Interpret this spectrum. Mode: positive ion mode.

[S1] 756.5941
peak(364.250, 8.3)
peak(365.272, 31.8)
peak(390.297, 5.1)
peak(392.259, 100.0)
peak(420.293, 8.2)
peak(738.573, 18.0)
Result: Composition C43H83NO7P+; not identified further. A better scan would help confirm this. Retention 23.6 min.
Annotated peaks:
- 365.272: C22H37O4+
- 364.250: C21H34NO4+

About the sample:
Species: Homo sapiens
Instrument: LTQ Orbitrap Velos
This injection: strain: HEK293T; time: 48 h; material: cells
Title: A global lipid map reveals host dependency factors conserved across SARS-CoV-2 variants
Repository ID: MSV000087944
